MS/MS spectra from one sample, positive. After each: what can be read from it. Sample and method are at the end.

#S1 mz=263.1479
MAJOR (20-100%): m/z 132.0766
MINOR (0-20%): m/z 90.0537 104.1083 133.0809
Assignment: [2M+H]+ of C4H9N3O2, probably Creatine, CN(CC(=O)O)C(=N)N. Class: Carboxylic acids and derivatives. Another ion of the same compound would help confirm this. (p = 0.71). tR 1.3 min.
Fragment ions: 132.0766 C4H10N3O2+; 104.1083 C5H14NO+

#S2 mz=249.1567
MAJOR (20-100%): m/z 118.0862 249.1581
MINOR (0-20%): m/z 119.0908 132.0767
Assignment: Ion formula probably C9H21N4O4+. (p = 0.56). tR 1.4 min.
Fragment ions: 249.1581 C9H21N4O4+ precursor; 118.0862 C5H12NO2+

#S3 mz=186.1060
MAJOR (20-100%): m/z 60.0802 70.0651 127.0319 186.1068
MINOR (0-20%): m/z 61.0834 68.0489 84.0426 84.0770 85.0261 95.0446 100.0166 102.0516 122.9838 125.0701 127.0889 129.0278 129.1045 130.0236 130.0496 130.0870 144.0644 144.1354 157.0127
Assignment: Ion formula C8H16N3S+; adduct and structure open. A better scan would help confirm this. (p = 0.98). tR 1.5 min.
Structure candidates for C8H16N3S [M]+, most likely first: C[N+](C)(C)CCc1c[nH]c(=S)[nH]1 (23%); something else (77%)
Fragment ions: 186.1068 C8H16N3S+ precursor; 127.0319 C5H7N2S+ (C3H9N lost); 70.0651 C4H8N+; 68.0489 C4H6N+; 60.0802 C3H10N+

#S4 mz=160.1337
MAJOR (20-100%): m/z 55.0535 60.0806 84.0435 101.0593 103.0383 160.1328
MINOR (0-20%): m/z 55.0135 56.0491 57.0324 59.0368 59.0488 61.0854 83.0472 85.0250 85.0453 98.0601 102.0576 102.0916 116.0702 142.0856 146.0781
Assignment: Tentatively (2-hydroxy-4-oxopentyl)-trimethylazanium, CC(=O)CC(O)C[N+](C)(C)C (C8H18NO2, [M]+). Class: Organonitrogen compounds. (p = 0.54). tR 1.6 min.
Structure candidates, most likely first: (2-hydroxy-4-oxopentyl)-trimethylazanium, CC(=O)CC(O)C[N+](C)(C)C as [M]+ (54%); 4-aminovaleric acid betaine, CC(CCC(=O)[O-])[N+](C)(C)C as [M+H]+ (4%); something else (42%)
Fragment ions: 160.1328 C8H18NO2+ precursor; 116.0702 C5H10NO2+ (C3H8 lost); 102.0916 C5H12NO+ (C3H6O lost); 101.0593 C5H9O2+ (C3H9N lost); 84.0435 C4H6NO+ (C4H12O lost); 60.0806 C3H10N+; 59.0488 C3H7O+; 56.0491 C3H6N+; 55.0535 C4H7+

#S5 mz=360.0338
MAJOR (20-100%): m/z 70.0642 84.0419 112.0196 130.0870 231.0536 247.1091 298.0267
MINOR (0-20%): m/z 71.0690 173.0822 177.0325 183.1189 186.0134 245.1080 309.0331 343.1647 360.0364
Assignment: Ion formula C11H15KNO10+; adduct and structure open. Another ion of the same compound would help confirm this. tR 2.3 min.

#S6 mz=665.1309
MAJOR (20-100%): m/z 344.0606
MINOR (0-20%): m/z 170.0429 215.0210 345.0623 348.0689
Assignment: Ion formula probably C22H30N2NaO20+. Class: Carboxylic acids and derivatives. (p = 0.73). tR 2.3 min.
Fragment ions: 170.0429 C5H9NNaO4+

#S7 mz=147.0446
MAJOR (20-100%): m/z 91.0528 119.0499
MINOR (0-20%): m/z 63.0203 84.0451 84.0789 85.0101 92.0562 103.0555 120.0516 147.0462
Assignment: Ion formula C9H7O2+; adduct and structure open. A better scan would help confirm this. (p = 0.96). tR 2.5 min.
Fragment ions: 119.0499 C8H7O+ (CO lost); 103.0555 C8H7+ (CO2 lost)

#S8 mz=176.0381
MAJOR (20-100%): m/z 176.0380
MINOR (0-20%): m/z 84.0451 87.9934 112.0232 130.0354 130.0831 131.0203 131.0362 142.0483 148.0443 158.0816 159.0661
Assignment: Ion formula C6H10NO3S+; adduct and structure open. A better scan would help confirm this. tR 3.0 min.

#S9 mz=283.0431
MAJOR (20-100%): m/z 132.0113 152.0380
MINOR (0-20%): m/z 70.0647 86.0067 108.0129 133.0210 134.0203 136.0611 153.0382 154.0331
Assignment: Fragments with one fitting formula: 70.0647 C4H8N+. Formula candidates: C8H15N2O5S2+, score 0.20. tR 3.4 min.

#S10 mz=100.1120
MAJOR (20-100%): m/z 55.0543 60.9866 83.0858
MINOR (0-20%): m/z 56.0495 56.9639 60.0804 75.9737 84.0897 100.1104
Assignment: Likely formula C6H13N ([M+H]+, ion C6H14N+). (p = 0.83). tR 4.3 min.
Structure candidates for C6H13N [M+H]+, most likely first: Cyclohexylamine, NC1CCCCC1 (27%); 2-ethyl-3-methylcyclopropan-1-amine, CCC1C(C)C1N (7%); 1,2-dimethylcyclobutan-1-amine, CC1CCC1(C)N (4%); something else (62%)
Fragment ions: 83.0858 C6H11+ (NH3 lost); 60.0804 C3H10N+ (C3H4 lost); 56.0495 C3H6N+ (C3H8 lost); 55.0543 C4H7+ (C2H7N lost)

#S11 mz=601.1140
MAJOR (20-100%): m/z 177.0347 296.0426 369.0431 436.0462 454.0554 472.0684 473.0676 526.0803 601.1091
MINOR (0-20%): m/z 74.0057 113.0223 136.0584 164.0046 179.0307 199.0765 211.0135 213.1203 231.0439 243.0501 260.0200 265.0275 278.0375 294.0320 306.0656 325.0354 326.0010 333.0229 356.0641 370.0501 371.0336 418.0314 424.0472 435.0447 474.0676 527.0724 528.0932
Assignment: Losses from the precursor: C2H5NO2 to 526.0803, C5H7NO3 to 472.0684. tR 5.1 min.

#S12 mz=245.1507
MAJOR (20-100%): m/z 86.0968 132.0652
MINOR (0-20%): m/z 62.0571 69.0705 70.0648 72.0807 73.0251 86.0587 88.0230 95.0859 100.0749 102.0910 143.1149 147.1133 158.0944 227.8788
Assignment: Tentatively CC(C)CC(N)C(=O)N1CC(O)CC1C(=O)O or a related isomer (C11H20N2O4, [M+H]+). Class: Carboxylic acids and derivatives. (p = 0.52). tR 5.4 min.
Structure candidates for C11H20N2O4 [M+H]+, most likely first: CC(C)CC(N)C(=O)N1CC(O)CC1C(=O)O (39%); isoleucyl-hydroxyproline, CCC(C)C(N)C(=O)N1CC(O)CC1C(=O)O (13%); something else (48%)
Fragment ions: 132.0652 C5H10NO3+; 102.0910 C5H12NO+; 86.0968 C5H12N+; 72.0807 C4H10N+; 70.0648 C4H8N+; 69.0705 C5H9+

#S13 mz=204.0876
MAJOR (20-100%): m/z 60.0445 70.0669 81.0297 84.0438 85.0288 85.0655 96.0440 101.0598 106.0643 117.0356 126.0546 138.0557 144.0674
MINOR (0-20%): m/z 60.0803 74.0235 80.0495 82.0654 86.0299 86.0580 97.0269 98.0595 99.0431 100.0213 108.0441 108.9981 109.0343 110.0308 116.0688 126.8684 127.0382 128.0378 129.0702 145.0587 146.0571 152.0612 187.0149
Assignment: Ion formula C8H14NO5+; adduct and structure open. Class: Organooxygen compounds. (p = 1.00). tR 5.5 min.
Fragment ions: 138.0557 C7H8NO2+ (CH6O3 lost); 127.0382 C6H7O3+ (C2H7NO2 lost); 126.0546 C6H8NO2+ (C2H6O3 lost); 108.0441 C6H6NO+ (C2H8O4 lost); 106.0643 C7H8N+ (CH6O5 lost); 101.0598 C5H9O2+; 98.0595 C5H8NO+; 96.0440 C5H6NO+; 85.0655 C5H9O+; 85.0288 C4H5O2+; 84.0438 C4H6NO+; 82.0654 C5H8N+; 80.0495 C5H6N+; 74.0235 C2H4NO2+; 60.0803 C3H10N+; 60.0445 C2H6NO+

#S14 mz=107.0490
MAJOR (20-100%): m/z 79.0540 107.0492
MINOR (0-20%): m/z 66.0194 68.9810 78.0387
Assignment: Ion formula probably C7H7O+. A better scan would help confirm this. (p = 0.79). tR 5.6 min.
Fragment ions: 107.0492 C7H7O+ precursor; 79.0540 C6H7+ (CO lost)

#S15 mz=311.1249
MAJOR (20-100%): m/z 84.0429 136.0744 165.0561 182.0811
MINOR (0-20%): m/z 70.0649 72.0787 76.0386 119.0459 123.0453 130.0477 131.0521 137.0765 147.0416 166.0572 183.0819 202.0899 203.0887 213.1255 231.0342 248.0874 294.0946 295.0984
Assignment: Ion formula probably C12H20N2NaO6+. The call may need more than this one scan. (p = 0.65). tR 6.4 min.
Structure candidates for C12H20N2O6 [M+Na]+, most likely first: CC(=O)NC(CCC(=O)NC(C(=O)O)C(C)C)C(=O)O (in silico) (12%); CCCC(NC(=O)CCC(NC(C)=O)C(=O)O)C(=O)O (5%); something else (83%)
Fragment ions: 294.0946 C12H17NNaO6+ (NH3 lost); 182.0811 C9H12NO3+; 147.0416 C7H8NaO2+; 136.0744 C6H11NNaO+; 130.0477 C3H9NNaO3+; 123.0453 C7H7O2+; 84.0429 C2H7NNaO+; 70.0649 C4H8N+

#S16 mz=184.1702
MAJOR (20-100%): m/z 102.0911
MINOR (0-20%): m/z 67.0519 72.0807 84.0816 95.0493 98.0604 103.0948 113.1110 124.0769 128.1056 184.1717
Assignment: Likely formula C11H21NO ([M+H]+, ion C11H22NO+). (p = 0.82). tR 6.6 min.
Fragment ions: 184.1717 C11H22NO+ precursor; 102.0911 C5H12NO+ (C6H10 lost); 95.0493 C6H7O+ (C5H15N lost); 84.0816 C5H10N+

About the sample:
Sample origin: Homo sapiens
Instrument: 6545 Q-TOF LC/MS
Material: lung cancer cell lysate
Strain: A549
Data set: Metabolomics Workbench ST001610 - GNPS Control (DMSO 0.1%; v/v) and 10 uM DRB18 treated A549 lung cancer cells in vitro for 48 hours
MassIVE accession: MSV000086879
